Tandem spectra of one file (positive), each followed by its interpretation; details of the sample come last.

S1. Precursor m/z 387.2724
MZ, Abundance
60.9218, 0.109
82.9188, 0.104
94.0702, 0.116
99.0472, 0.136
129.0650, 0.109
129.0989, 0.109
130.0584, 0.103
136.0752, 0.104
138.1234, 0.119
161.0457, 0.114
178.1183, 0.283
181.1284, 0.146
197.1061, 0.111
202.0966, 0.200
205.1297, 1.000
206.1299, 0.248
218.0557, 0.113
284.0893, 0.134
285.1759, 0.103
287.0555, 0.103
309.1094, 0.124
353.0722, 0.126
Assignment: The ion is C20H36N4NaO2+. This scan alone may not settle the call. Retention time: 237 s.
Assigned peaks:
129.0650 = C5H9N2O2+
136.0752 = C8H10NO+
138.1234 = C7H17NNa+
197.1061 = C13H13N2+
202.0966 = C11H12N3O+
205.1297 = C10H18N2NaO+

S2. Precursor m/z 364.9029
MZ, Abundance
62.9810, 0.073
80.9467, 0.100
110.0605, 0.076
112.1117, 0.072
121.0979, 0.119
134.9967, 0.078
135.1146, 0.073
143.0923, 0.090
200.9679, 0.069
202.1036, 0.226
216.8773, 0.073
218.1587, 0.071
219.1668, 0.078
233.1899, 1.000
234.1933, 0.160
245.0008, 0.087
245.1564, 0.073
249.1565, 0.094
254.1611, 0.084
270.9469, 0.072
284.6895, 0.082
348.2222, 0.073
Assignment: Small ions: 112.1117 C7H14N+, 110.0605 C6H8NO+. Retention time: 320 s.

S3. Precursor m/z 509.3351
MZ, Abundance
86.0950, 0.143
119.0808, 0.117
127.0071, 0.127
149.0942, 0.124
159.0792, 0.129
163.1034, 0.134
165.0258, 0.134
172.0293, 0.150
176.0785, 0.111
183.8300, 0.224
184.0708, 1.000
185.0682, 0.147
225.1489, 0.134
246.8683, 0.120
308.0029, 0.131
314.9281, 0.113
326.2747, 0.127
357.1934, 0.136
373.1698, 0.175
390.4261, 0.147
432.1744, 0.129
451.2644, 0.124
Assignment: Best ion formula, uncertain: C24H50N2O7P+. This scan alone may not settle the call. Retention time: 377 s.
Assigned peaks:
86.0950 = C5H12N+
119.0808 = C4H11N2O2+
149.0942 = C10H13O+
159.0792 = C11H11O+
185.0682 = C4H14N2O4P+
Possible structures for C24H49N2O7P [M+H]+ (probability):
CCCCCCCCCCCCCCCC(=O)NC(COP(=O)([O-])OCC[N+](C)(C)C)C(=O)O 24%
something else 76%

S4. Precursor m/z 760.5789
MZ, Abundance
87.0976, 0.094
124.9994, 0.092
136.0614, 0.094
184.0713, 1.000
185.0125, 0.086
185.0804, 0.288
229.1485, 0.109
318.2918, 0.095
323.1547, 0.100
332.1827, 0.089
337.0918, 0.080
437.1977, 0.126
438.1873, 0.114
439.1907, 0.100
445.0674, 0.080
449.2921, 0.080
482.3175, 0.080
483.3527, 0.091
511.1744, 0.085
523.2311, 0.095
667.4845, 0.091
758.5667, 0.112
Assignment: Probably PC 34:1, C42H82NO8P, as [M+H]+. Retention time: 377 s.
Assigned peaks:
124.9994 = C2H6O4P+
185.0804 = C9H13O4+

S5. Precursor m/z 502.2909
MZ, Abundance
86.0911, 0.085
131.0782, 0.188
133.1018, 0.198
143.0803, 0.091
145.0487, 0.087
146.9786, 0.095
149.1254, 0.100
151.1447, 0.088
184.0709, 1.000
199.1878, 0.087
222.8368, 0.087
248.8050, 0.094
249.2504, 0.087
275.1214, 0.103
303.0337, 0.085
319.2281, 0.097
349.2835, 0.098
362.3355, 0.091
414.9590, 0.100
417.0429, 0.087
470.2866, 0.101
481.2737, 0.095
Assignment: Small ions: 133.1018 C10H13+. Retention time: 385 s.

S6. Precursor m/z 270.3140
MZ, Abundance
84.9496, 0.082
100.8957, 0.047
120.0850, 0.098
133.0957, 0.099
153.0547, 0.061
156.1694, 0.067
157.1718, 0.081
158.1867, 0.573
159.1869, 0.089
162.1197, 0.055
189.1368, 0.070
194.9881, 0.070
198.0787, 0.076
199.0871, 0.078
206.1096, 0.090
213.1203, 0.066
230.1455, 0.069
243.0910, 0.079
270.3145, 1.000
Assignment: The ion is C18H40N+. This scan alone may not settle the call. Retention time: 392 s.

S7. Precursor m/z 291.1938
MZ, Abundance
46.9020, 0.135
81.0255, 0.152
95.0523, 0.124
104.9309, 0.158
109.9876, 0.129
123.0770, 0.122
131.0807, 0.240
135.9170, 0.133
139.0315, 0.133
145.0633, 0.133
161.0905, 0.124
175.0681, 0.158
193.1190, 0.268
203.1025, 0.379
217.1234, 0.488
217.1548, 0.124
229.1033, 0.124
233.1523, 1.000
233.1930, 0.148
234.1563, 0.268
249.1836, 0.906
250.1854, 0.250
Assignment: The ion is C18H27O3+. This scan alone may not settle the call. Some main peaks are unassigned, so the spectrum may be mixed. Retention time: 398 s.

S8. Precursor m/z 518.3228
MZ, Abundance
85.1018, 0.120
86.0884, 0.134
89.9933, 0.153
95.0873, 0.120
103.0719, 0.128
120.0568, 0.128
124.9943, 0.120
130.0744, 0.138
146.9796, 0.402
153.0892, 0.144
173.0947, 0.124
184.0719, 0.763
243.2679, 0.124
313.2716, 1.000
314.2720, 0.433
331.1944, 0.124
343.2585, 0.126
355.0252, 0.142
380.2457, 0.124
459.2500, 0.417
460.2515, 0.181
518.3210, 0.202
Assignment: Tentatively the lipid LPC 16:0 (C24H50NO7P, [M+Na]+). This scan alone may not settle the call. Retention time: 399 s.
Assigned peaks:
85.1018 = C6H13+
173.0947 = C12H13O+
243.2679 = C16H35O+
313.2716 = C19H37O3+
459.2500 = C21H41NaO7P+ (C3H9N lost)
518.3210 = precursor

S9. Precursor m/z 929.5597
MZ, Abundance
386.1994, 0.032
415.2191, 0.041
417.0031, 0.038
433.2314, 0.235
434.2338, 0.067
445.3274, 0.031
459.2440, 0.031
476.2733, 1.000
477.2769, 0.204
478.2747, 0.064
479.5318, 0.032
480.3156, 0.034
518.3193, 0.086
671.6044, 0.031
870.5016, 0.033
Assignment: Best ion formula, uncertain: C42H88N2NaO14P2+. Retention time: 402 s.

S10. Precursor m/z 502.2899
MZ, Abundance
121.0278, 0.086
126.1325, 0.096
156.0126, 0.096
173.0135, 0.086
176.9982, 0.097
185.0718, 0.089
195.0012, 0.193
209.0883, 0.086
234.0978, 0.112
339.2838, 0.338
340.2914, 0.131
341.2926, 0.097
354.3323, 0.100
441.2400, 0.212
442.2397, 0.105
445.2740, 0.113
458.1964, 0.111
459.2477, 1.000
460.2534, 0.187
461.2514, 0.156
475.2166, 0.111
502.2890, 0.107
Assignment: Likely formula C23H46NO7P ([M+Na]+, ion C23H46NNaO7P+). Likely class: Glycerophospholipids. Retention time: 412 s.
Assigned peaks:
121.0278 = C7H5O2+
195.0012 = C3H9NaO6P+
339.2838 = C19H40NaO3+
354.3323 = C22H44NO2+
441.2400 = C21H39NaO6P+ (C2H7NO lost)
459.2477 = C21H41NaO7P+ (C2H5N lost)
502.2890 = precursor

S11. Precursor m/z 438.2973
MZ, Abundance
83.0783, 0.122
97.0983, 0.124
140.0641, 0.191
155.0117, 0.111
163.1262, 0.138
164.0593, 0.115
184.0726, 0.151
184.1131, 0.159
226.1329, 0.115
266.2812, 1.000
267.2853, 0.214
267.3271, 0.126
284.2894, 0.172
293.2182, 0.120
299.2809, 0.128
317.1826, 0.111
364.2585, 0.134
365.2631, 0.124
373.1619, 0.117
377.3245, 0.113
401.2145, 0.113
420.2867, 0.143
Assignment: Best ion formula, uncertain: C21H45NO6P+. Retention time: 415 s.
Assigned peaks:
184.1131 = C13H14N+
266.2812 = C18H36N+
364.2585 = C18H39NO4P+ (C3H6O2 lost)
420.2867 = C21H43NO5P+ (H2O lost)

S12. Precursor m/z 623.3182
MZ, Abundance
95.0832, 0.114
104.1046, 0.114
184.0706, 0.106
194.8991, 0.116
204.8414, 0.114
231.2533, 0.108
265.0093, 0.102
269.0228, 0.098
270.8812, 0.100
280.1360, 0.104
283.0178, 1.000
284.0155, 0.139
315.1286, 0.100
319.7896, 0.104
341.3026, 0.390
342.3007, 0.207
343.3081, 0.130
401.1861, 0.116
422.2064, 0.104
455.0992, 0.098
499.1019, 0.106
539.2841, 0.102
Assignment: Tentatively the lipid LPI 18:0 (C27H53O12P, [M+Na]+). Retention time: 419 s.
Assigned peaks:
283.0178 = C6H13NaO9P+
341.3026 = C21H41O3+

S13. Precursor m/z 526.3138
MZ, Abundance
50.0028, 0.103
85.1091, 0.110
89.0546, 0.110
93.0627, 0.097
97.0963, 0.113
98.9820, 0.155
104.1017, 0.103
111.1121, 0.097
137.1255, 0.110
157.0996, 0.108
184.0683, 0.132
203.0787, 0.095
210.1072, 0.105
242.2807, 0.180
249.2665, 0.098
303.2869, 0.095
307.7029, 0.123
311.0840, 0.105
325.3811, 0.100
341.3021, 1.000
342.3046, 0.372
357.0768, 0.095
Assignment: Tentatively the lipid LPS 18:0 (C24H48NO9P, [M+H]+). Retention time: 427 s.
Assigned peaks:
50.0028 = C3N+
157.0996 = C12H13+
303.2869 = C18H39O3+
341.3021 = C21H41O3+

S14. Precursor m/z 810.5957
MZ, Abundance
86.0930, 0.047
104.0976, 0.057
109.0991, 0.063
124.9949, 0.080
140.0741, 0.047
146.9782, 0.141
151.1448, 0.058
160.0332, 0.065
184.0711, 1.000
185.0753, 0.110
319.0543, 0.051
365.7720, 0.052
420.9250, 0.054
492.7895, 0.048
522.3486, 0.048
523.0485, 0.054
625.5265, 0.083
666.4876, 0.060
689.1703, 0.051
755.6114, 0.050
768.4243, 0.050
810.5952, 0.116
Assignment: Probably PC 38:4, C46H84NO8P, as [M+H]+. Retention time: 453 s.
Assigned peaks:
625.5265 = C38H74O4P+
810.5952 = precursor

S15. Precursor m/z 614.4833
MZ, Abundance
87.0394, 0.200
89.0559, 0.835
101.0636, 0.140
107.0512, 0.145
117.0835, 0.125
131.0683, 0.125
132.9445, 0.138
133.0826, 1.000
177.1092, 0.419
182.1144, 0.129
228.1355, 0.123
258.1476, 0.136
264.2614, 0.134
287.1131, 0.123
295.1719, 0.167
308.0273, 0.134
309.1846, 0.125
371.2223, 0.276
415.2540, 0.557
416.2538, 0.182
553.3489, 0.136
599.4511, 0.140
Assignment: Likely formula C31H64O10 ([M+NH4]+, ion C31H68NO10+). Some main peaks are unassigned, so the spectrum may be mixed. Retention time: 470 s.

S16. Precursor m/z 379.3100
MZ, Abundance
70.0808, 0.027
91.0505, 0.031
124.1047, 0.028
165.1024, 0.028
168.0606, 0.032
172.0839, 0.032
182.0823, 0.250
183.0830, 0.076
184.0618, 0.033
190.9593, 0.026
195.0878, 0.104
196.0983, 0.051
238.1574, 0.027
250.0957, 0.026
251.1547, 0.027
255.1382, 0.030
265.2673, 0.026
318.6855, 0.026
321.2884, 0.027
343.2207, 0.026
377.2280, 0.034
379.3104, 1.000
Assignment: Best ion formula, uncertain: C24H40N2Na+. This scan alone may not settle the call. Retention time: 476 s.

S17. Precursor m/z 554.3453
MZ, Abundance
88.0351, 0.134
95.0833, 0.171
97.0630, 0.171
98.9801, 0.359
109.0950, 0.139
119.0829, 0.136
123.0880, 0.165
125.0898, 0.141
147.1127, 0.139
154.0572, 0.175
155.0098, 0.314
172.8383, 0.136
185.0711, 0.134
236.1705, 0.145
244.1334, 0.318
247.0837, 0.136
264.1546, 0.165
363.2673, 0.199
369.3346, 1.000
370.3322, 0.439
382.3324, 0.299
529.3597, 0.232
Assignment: Probably LPS 20:0, C26H52NO9P, as [M+H]+. Retention time: 478 s.
Assigned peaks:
155.0098 = C3H8O5P+
244.1334 = C15H18NO2+
363.2673 = C19H40O4P+
369.3346 = C23H45O3+
370.3322 = C22H44NO3+
382.3324 = C23H44NO3+

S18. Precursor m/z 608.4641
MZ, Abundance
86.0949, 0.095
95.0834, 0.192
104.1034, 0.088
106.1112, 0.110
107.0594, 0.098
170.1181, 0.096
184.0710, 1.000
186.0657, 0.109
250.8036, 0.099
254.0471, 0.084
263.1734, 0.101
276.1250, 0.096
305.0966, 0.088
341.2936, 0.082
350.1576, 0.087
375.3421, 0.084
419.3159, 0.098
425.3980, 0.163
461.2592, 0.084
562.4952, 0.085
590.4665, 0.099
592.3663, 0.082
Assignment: Likely formula C32H66NO7P ([M+H]+, ion C32H67NO7P+). Likely class: Glycerophospholipids. Retention time: 481 s.
Assigned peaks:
86.0949 = C5H12N+
170.1181 = C9H16NO2+
425.3980 = C27H53O3+

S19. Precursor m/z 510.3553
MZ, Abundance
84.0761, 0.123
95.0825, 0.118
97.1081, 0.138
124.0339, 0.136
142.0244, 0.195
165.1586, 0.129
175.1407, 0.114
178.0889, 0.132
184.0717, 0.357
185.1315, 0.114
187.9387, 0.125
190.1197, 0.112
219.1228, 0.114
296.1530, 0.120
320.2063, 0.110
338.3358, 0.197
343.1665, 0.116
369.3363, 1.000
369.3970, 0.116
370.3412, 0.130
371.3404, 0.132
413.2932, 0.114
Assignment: Best ion formula, uncertain: C25H53NO7P+. Retention time: 488 s.

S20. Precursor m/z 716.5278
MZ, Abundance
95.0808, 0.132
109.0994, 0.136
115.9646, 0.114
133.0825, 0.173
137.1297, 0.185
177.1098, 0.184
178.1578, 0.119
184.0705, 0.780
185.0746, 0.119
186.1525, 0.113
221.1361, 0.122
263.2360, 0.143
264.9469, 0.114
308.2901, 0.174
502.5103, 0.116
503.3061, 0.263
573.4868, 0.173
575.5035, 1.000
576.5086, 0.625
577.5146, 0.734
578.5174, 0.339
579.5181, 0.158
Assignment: Best ion formula, uncertain: C39H75NO8P+. Likely class: Glycerophospholipids. Retention time: 491 s.
Assigned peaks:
178.1578 = C12H20N+
263.2360 = C18H31O+
573.4868 = C37H65O4+
575.5035 = C37H67O4+
576.5086 = C33H71NO4P+
577.5146 = C37H69O4+

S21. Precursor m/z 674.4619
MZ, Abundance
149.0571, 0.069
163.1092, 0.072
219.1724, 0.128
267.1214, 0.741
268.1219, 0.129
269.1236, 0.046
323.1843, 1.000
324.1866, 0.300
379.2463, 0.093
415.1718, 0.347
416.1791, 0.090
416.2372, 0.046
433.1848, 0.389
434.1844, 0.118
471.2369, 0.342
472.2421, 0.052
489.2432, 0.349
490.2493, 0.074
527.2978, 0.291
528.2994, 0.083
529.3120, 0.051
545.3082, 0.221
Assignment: [M+NH4]+ of C39H60O8, probably CC(C)(C)c1cc(CCC(=O)OCC(CO)(CO)COC(=O)CCc2cc(C(C)(C)C)c(O)c(C(C)(C)C)c2)cc(C(C)(C)C)c1O. Likely class: Benzene and substituted derivatives. Retention time: 509 s.
Assigned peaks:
219.1724 = C15H23O+
267.1214 = C14H19O5+
323.1843 = C18H27O5+
379.2463 = C22H35O5+
433.1848 = C23H29O8+
489.2432 = C27H37O8+
529.3120 = C31H45O7+
545.3082 = C31H45O8+
Possible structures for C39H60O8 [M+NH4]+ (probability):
CC(C)(C)c1cc(CCC(=O)OCC(CO)(CO)COC(=O)CCc2cc(C(C)(C)C)c(O)c(C(C)(C)C)c2)cc(C(C)(C)C)c1O 70%
something else 30%

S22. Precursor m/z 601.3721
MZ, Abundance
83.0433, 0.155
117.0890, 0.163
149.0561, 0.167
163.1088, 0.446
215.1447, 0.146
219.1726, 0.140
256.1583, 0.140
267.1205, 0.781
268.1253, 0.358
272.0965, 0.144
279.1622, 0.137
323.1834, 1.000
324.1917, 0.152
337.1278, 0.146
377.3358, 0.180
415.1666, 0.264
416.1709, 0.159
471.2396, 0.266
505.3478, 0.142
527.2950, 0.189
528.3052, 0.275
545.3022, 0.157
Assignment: Best ion formula, uncertain: C35H53O8+. This scan alone may not settle the call. Retention time: 510 s.

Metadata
Organism listed for the study: Homo sapiens
MS platform: maXis
Preparation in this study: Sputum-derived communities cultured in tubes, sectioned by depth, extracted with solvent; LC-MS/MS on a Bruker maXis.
Sample metadata: material: sputum culture section; treatment: tobramycin
Dataset: 3D WinCF Tubes
Keywords: cystic fibrosis
Accession: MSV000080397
